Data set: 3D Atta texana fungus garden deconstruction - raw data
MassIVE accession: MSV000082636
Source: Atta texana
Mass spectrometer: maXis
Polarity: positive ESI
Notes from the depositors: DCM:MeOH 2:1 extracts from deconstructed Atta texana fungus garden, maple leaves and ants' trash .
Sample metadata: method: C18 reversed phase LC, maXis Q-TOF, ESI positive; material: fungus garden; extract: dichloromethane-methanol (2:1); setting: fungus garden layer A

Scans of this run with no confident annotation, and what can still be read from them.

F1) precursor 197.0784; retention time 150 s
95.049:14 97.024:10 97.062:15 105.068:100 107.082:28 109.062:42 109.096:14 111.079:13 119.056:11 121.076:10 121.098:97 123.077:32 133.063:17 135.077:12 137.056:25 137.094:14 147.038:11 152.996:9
Best ion formula, uncertain: C8H14NaO4+.
Possible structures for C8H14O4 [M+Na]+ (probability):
  diethyl 2-methylpropanedioate, CCOC(=O)C(C)C(=O)OCC (0.14)
  not listed (0.86)
Peaks:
  137.056 C6H10NaO2+
  133.063 C7H10NaO+
  111.079 C7H11O+
  109.062 C5H10NaO+
  97.062 C4H10NaO+
  95.049 C6H7O+

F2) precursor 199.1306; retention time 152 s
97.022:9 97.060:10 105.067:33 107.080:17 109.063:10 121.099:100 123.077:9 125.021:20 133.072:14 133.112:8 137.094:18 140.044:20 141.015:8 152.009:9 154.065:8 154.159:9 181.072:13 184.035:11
No confident match or formula.

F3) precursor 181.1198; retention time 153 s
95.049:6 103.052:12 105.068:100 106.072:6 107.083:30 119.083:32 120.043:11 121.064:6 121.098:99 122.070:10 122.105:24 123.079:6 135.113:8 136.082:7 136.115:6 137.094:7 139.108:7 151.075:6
Losses from the precursor: C2H4O2 to 121.098. Small ions: 135.113 C5H15N2O2+. Formula candidates: C9H18NaO2+ 0.12.

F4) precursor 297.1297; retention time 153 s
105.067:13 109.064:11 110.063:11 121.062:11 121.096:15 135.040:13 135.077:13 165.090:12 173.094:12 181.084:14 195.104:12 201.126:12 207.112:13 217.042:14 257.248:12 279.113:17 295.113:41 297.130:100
Best ion formula, uncertain: C13H22NaO6+. This scan alone may not settle the call.

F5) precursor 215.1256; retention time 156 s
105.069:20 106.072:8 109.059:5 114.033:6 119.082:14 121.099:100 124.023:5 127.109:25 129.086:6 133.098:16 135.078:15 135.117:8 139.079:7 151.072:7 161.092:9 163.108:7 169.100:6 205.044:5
Small ions: 163.108 C6H15N2O3+, 161.092 C6H13N2O3+.

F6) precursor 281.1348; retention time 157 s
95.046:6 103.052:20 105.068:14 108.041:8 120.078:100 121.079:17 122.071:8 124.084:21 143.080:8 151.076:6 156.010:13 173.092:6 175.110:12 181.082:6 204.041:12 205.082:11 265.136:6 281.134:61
Likely formula C13H22O5 ([M+Na]+, ion C13H22NaO5+). This ion alone may not settle the call.
Peaks:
  281.134 precursor
  205.082 C10H14NaO3+
  175.110 C10H16NaO+
  151.076 C9H11O2+
  95.046 C4H8NaO+

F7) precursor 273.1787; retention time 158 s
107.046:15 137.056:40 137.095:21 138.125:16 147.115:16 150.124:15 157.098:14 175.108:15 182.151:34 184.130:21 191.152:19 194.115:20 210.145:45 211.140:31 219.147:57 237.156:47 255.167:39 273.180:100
Losses from the precursor: 3 H2O to 219.147. Small ions: 150.124 C5H16N3O2+.

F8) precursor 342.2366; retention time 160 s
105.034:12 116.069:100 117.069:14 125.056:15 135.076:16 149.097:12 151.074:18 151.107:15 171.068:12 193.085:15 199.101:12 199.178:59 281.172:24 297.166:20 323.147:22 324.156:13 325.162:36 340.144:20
Best ion formula, uncertain: C17H32N3O4+. This scan alone may not settle the call.

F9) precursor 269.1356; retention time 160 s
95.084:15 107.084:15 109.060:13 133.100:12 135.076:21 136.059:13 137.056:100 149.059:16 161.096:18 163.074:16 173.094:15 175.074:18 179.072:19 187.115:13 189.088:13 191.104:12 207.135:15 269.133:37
Losses from the precursor: C6H10O5 to 107.084.

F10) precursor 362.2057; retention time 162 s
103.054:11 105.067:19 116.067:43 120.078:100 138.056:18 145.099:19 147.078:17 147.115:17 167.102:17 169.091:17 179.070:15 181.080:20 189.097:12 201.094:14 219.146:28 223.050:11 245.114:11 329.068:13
Small ions: 138.056 C7H8NO2+, 103.054 C8H7+.

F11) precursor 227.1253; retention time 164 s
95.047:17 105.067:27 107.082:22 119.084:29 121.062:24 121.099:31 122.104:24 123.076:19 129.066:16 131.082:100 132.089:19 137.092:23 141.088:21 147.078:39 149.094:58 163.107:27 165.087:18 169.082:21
Small ions: 163.107 C6H15N2O3+, 107.082 C3H11N2O2+.

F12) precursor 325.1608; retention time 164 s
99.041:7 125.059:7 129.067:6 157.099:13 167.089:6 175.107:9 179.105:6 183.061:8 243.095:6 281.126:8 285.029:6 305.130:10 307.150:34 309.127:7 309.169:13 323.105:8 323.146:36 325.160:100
Losses from the precursor: H2O to 307.150.

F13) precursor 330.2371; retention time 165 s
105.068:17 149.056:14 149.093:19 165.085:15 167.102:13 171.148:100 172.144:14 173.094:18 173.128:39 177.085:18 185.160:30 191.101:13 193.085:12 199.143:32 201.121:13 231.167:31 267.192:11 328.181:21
Best ion formula, uncertain: C16H32N3O4+. This scan alone may not settle the call.

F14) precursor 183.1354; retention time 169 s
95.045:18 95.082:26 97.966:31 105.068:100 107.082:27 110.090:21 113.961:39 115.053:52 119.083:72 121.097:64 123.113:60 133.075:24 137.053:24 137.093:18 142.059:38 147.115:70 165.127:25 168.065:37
Best ion formula, uncertain: C9H20NaO2+.

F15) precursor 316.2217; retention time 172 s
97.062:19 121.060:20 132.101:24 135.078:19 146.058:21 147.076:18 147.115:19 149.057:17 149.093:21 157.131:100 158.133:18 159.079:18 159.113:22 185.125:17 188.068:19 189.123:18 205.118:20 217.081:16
Small ions: 147.076 C5H11N2O3+.

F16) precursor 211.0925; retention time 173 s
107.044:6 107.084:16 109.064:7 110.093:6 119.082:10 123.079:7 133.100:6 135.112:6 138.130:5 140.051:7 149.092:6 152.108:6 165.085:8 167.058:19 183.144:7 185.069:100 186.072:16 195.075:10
Small ions: 152.108 C9H14NO+, 149.092 C5H13N2O3+.

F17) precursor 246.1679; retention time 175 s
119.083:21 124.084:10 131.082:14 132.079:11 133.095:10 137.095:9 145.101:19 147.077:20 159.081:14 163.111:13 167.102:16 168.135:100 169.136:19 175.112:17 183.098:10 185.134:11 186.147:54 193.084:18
Losses from the precursor: C2H4O2 to 186.147.

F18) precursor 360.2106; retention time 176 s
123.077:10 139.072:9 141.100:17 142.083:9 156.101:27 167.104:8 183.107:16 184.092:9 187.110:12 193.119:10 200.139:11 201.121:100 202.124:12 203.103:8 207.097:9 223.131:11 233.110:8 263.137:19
Best ion formula, uncertain: C16H30N3O6+. This scan alone may not settle the call.

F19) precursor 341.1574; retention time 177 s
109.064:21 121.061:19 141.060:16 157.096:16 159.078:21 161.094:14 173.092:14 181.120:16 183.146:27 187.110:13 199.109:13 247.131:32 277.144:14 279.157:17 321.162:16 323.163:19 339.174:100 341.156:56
Best ion formula, uncertain: C17H25O7+. This scan alone may not settle the call.

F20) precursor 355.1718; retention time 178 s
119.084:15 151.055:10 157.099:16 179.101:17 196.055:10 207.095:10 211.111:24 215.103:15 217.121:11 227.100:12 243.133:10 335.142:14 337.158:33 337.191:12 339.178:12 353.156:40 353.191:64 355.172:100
Best ion formula, uncertain: C16H28NaO7+. This scan alone may not settle the call.

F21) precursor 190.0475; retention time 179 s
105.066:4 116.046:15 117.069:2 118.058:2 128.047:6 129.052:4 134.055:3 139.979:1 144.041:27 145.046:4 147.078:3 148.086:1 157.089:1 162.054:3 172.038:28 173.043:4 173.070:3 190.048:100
Likely formula C8H9NO3 ([M+Na]+, ion C8H9NNaO3+). This scan alone may not settle the call.
Peaks:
  190.048 precursor
  172.038 C8H7NNaO2+
  144.041 C7H7NNaO+
  128.047 C7H7NNa+
  116.046 C6H7NNa+

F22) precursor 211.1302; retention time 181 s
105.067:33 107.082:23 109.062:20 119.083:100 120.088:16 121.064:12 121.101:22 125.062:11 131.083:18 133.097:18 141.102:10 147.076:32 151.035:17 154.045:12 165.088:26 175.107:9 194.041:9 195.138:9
Best ion formula, uncertain: C10H20NaO3+.
Peaks:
  165.088 C8H14NaO2+
  121.101 C9H13+
  109.062 C5H10NaO+

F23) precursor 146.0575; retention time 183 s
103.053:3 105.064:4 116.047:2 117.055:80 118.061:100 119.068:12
Best ion formula, uncertain: C7H9NNaO+. This spectrum alone may not be enough to confirm it.

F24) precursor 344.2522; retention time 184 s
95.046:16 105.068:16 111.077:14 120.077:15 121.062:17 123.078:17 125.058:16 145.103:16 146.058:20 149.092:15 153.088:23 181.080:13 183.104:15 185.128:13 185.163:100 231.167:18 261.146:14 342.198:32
Best ion formula, uncertain: C17H34N3O4+. This scan alone may not settle the call.

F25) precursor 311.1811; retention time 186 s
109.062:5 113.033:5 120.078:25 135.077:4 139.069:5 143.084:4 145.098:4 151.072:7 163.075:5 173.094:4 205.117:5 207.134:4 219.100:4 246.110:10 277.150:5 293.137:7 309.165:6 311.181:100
Unknown.
